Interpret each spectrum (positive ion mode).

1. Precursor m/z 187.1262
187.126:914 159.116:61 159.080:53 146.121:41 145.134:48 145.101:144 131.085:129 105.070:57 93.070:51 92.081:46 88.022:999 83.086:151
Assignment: Tentatively 3-cyclohexyl-1,1-dimethylthiourea, CN(C)C(=S)NC1CCCCC1 (C9H18N2S, [M+H]+). Observed at 12.9 min.
Ranked candidates for C9H18N2S [M+H]+: 3-cyclohexyl-1,1-dimethylthiourea, CN(C)C(=S)NC1CCCCC1: 0.54; something else: 0.46
Peak formulas, by exact mass: 83.086: C6H11+; 88.022: C3H6NS+ (loss of C6H13N); 93.070: C7H9+ (loss of C2H10N2S); 187.126: precursor

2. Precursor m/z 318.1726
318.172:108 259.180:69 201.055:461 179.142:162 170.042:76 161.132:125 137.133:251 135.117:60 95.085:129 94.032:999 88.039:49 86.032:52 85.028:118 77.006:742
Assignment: C15H28NO4S+; most likely C15H27NO4S as [M+H]+. No structure assigned. A better scan would help confirm this. Observed at 13.0 min.
Peak formulas, by exact mass: 77.006: C2H5OS+; 85.028: C4H5O2+; 88.039: C3H6NO2+; 94.032: C2H8NOS+; 95.085: C7H11+; 135.117: C10H15+; 137.133: C10H17+; 161.132: C12H17+; 179.142: C12H19O+; 318.172: precursor

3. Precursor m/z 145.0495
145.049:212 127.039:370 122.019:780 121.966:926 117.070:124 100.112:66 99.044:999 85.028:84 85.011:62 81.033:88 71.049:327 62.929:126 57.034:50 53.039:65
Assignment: Ion formula C6H9O4+; adduct and structure open. Observed at 13.0 min.

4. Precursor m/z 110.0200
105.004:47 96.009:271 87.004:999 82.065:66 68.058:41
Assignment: Probably not a sample metabolite as such: magnesium adduct ion, MgC2H4N3O+. Observed at 13.0 min.

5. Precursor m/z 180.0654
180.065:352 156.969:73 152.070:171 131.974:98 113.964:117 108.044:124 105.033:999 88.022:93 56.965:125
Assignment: Likely Hippuric acid, O=C(O)CNC(=O)c1ccccc1 or a close isomer (C9H9NO3, [M+H]+). Likely class: Benzene and substituted derivatives. Observed at 13.0 min.
Ranked candidates for C9H9NO3 [M+H]+: Hippuric acid, O=C(O)CNC(=O)c1ccccc1: 0.42; something else: 0.58
Peak formulas, by exact mass: 105.033: C7H5O+ (loss of C2H5NO2); 108.044: C6H6NO+ (loss of C3H4O2); 152.070: C8H10NO2+ (loss of CO); 180.065: precursor

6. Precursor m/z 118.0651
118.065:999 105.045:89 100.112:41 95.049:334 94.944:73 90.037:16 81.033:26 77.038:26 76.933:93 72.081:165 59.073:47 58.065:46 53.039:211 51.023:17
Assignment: Ion formula C8H8N+; adduct and structure open. Observed at 13.0 min.

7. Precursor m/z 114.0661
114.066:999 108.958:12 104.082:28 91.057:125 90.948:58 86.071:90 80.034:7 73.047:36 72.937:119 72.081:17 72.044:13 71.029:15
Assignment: Ion formula probably C4H8N3O+. This spectrum alone may not be enough to confirm it. Observed at 13.0 min.

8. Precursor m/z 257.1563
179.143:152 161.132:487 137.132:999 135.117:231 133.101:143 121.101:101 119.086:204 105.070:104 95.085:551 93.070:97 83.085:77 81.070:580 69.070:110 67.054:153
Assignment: Ion formula probably C14H25O2S+. Observed at 13.0 min.
Peak formulas, by exact mass: 67.054: C5H7+; 69.070: C5H9+; 81.070: C6H9+; 83.085: C6H11+; 93.070: C7H9+; 95.085: C7H11+; 105.070: C8H9+; 119.086: C9H11+; 121.101: C9H13+; 133.101: C10H13+; 135.117: C10H15+; 137.132: C10H17+; 161.132: C12H17+ (loss of C2H8O2S); 179.143: C12H19O+ (loss of C2H6OS)

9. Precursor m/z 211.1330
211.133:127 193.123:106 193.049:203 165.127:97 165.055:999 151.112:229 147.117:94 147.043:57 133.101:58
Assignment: Ion formula C12H19O3+; adduct and structure open. Much of the strong signal is not assigned to this ion. Observed at 13.1 min.

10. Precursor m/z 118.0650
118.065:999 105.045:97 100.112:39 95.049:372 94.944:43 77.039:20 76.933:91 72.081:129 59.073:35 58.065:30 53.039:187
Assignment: Ion formula C8H8N+; adduct and structure open. Observed at 13.1 min.

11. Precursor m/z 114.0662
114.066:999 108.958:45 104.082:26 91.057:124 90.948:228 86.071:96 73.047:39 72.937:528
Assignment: Ion formula probably C4H8N3O+. This spectrum alone may not be enough to confirm it. Observed at 13.2 min.

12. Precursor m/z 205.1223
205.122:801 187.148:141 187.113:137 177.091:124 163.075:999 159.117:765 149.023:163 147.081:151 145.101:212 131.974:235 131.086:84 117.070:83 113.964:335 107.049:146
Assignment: Tentatively 2-Hydroxyibuprofen, CC(C(=O)O)c1ccc(CC(C)(C)O)cc1 (C13H18O3, [M+H-H2O]+). Observed at 13.2 min.
Ranked candidates for C13H18O3 [M+H-H2O]+: 2-Hydroxyibuprofen, CC(C(=O)O)c1ccc(CC(C)(C)O)cc1: 0.55; 1-Hydroxyibuprofen, CC(C(=O)O)c1ccc(C(O)C(C)C)cc1: 0.03; something else: 0.42
Peak formulas, by exact mass: 107.049: C7H7O+ (loss of C6H10O); 117.070: C9H9+ (loss of C4H8O2); 131.086: C10H11+ (loss of C3H6O2); 145.101: C11H13+ (loss of C2H4O2); 147.081: C10H11O+ (loss of C3H6O); 159.117: C12H15+ (loss of CH2O2); 163.075: C10H11O2+ (loss of C3H6); 177.091: C11H13O2+ (loss of C2H4); 187.113: C13H15O+ (loss of H2O); 205.122: precursor

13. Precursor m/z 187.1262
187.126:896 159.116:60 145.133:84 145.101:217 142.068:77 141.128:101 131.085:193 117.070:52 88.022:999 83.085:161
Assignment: Tentatively 3-cyclohexyl-1,1-dimethylthiourea, CN(C)C(=S)NC1CCCCC1 (C9H18N2S, [M+H]+). Observed at 13.2 min.
Ranked candidates for C9H18N2S [M+H]+: 3-cyclohexyl-1,1-dimethylthiourea, CN(C)C(=S)NC1CCCCC1: 0.54; something else: 0.46
Peak formulas, by exact mass: 83.085: C6H11+; 88.022: C3H6NS+ (loss of C6H13N); 142.068: C7H12NS+ (loss of C2H7N); 187.126: precursor

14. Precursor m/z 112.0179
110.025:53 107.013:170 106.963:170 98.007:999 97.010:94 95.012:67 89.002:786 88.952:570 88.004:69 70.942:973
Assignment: Likely inorganic or metal-containing ion. A better scan would help confirm this. Observed at 13.2 min.

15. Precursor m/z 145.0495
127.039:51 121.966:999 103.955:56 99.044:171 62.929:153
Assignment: Ion formula C6H9O4+; adduct and structure open. Much of the strong signal is not assigned to this ion. Observed at 13.2 min.

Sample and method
Organism or sample type: Homo sapiens
Preparation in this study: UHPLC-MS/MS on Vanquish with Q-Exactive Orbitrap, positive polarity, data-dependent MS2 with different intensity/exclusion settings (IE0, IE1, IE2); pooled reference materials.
Material: urine
Treatment: nonsmokers
Method: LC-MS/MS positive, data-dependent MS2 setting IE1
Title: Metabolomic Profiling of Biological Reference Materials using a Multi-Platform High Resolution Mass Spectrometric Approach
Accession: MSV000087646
